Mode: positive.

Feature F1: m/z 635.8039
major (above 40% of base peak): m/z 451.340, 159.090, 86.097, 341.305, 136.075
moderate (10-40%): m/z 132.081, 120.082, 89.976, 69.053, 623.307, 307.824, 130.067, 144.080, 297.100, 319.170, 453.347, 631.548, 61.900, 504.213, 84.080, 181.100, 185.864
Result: No confident formula. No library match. The spectrum may be mixed. Eluted at 6.0 min. Collision energy 15.

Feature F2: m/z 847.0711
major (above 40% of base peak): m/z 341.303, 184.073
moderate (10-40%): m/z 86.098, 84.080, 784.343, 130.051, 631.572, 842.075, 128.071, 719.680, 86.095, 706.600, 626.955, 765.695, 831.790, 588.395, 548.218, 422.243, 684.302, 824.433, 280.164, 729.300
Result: No confident formula. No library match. The spectrum may be mixed. Eluted at 6.0 min. Collision energy 15.

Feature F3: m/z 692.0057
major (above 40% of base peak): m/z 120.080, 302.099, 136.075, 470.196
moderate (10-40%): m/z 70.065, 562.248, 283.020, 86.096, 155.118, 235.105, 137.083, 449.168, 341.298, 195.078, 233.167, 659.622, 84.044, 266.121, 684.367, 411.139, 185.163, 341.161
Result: No confident formula. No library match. The spectrum may be mixed. Eluted at 6.0 min. Collision energy 15.

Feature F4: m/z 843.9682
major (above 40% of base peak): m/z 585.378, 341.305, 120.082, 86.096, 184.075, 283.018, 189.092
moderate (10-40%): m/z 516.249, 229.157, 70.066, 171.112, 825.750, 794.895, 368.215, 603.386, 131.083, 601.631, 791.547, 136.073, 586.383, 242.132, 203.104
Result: No confident formula. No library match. The spectrum may be mixed. Eluted at 6.0 min. Collision energy 15.

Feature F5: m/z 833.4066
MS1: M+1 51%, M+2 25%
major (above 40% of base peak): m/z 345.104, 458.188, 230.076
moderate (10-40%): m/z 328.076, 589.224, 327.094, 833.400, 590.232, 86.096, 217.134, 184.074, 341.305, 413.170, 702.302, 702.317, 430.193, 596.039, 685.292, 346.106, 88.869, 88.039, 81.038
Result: No confident formula. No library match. Eluted at 6.0 min. Collision energy 15.

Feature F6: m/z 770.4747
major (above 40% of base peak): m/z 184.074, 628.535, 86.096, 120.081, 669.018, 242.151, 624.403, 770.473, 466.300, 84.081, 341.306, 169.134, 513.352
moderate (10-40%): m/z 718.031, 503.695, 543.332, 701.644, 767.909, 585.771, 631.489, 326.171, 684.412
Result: No confident formula. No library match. The spectrum may be mixed. Eluted at 6.0 min. Collision energy 15.

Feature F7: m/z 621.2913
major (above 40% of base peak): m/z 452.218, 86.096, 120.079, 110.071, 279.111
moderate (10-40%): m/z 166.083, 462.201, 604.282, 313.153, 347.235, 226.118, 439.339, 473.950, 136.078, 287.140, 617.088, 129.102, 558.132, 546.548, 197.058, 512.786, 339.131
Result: No confident formula. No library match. The spectrum may be mixed. Eluted at 6.1 min. Collision energy 15.

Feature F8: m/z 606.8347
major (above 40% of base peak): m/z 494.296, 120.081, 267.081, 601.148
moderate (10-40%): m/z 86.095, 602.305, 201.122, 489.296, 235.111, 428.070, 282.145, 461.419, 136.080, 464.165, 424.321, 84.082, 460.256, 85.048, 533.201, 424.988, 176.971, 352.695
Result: No confident formula. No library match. The spectrum may be mixed. Eluted at 6.1 min. Collision energy 15.

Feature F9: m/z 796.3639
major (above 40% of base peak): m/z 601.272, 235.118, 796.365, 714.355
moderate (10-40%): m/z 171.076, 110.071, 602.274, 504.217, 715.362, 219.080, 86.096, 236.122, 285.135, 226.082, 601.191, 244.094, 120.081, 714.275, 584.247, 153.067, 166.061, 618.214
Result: No confident formula. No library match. The spectrum may be mixed. Eluted at 6.1 min. Collision energy 15.

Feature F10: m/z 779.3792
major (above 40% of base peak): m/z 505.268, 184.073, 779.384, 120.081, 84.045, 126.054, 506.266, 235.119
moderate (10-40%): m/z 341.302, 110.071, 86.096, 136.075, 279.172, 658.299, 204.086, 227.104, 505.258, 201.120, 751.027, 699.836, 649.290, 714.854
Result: No confident formula. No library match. The spectrum may be mixed. Eluted at 6.1 min. Collision energy 15.

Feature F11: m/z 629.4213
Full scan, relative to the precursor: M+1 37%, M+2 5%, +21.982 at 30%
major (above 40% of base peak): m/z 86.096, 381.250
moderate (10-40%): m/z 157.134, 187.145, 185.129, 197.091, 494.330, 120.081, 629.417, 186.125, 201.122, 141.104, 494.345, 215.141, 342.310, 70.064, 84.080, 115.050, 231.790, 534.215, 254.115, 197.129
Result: No confident formula. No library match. Eluted at 6.1 min. Collision energy 15.

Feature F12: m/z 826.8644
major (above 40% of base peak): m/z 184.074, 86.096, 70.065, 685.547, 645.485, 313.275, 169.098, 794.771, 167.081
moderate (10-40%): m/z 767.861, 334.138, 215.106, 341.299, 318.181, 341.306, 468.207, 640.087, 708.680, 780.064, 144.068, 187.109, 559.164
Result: No confident formula. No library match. The spectrum may be mixed. Eluted at 6.1 min. Collision energy 15.

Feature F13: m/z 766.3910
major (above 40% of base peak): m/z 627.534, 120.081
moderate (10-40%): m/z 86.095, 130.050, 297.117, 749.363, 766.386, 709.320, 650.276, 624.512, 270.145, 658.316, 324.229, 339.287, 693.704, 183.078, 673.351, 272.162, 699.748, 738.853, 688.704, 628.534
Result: No confident formula. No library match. The spectrum may be mixed. Eluted at 6.2 min. Collision energy 15.

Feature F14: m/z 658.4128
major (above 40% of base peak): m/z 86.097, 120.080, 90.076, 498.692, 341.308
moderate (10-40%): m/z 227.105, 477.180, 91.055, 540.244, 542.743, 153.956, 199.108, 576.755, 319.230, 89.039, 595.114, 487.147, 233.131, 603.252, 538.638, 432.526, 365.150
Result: No confident formula. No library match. The spectrum may be mixed. Eluted at 6.2 min. Collision energy 15.

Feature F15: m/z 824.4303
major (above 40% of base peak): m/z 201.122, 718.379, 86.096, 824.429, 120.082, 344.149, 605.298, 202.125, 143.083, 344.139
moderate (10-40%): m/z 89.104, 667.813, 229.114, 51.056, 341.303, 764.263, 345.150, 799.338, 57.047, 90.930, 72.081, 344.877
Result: No confident formula. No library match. The spectrum may be mixed. Eluted at 6.2 min. Collision energy 15.

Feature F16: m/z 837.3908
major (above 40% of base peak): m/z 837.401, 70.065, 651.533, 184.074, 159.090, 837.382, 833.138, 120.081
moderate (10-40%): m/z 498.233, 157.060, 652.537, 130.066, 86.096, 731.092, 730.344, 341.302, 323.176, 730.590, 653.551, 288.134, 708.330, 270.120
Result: No confident formula. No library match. The spectrum may be mixed. Eluted at 6.3 min. Collision energy 15.

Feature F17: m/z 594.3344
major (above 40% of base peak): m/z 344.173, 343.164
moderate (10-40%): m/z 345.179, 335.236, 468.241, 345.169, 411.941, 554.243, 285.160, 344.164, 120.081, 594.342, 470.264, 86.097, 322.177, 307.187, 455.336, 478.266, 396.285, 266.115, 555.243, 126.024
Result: Tentative composition C33H45N4O6+. Class: Tetrapyrroles and derivatives. What was isolated is the M+1 isotope of that ion. The spectrum may be mixed. Eluted at 6.3 min. Collision energy 15.

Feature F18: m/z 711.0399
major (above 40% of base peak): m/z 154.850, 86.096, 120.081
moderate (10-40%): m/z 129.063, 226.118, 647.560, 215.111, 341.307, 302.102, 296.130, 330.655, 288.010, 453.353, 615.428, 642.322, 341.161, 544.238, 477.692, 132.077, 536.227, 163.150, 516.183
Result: No confident formula. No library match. The spectrum may be mixed. Eluted at 6.4 min. Collision energy 15.

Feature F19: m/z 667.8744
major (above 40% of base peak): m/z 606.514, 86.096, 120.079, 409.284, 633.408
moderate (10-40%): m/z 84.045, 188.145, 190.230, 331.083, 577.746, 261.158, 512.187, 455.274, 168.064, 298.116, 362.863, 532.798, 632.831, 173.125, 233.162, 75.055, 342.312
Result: No confident formula. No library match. The spectrum may be mixed. Eluted at 6.4 min. Collision energy 15.

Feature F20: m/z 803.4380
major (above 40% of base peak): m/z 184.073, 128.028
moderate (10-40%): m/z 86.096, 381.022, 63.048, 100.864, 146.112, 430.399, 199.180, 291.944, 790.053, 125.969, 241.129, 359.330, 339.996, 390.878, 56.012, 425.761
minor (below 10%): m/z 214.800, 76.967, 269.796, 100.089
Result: No confident formula. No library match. The spectrum may be mixed. Eluted at 6.5 min. Collision energy 15.

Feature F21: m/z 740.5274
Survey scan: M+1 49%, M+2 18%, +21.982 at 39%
major (above 40% of base peak): m/z 601.519 [C39H69O4+], 599.503 [C39H67O4+], 600.500 [C38H66NO4+]
moderate (10-40%): m/z 603.532, 313.273 [C19H37O3+], 726.368, 740.527 [C41H75NO8P+ precursor], 602.516 [C38H68NO4+], 600.516, 337.276, 341.309, 690.403, 81.070 [C6H9+], 720.391
minor (below 10%): m/z 129.102, 609.431, 697.189, 104.002, 481.387 [C29H53O5+], 55.053 [C4H7+], 153.071 [C12H9+], 398.295
Result: Probably PE 36:4, C41H74NO8P, as [M+H]+. Eluted at 6.7 min. Collision energy 15.

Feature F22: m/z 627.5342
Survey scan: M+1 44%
major (above 40% of base peak): m/z 627.533 [C41H71O4+ precursor], 341.305 [C21H41O3+]
moderate (10-40%): m/z 342.309
minor (below 10%): m/z 91.054 [C7H7+], 105.070 [C8H9+], 95.086 [C7H11+], 119.086 [C9H11+], 131.086 [C10H11+], 203.179 [C15H23+], 81.070 [C6H9+], 261.736, 133.099, 93.069 [C7H9+], 79.054 [C6H7+], 363.652, 109.101 [C8H13+], 395.317 [C24H43O4+], 121.102 [C9H13+], 67.054 [C5H7+], 131.915, 157.099, 117.068
Result: Tentative composition C41H71O4+. Eluted at 6.9 min. Collision energy 15.

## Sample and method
Instrument: Waters SYNAPT G2-S
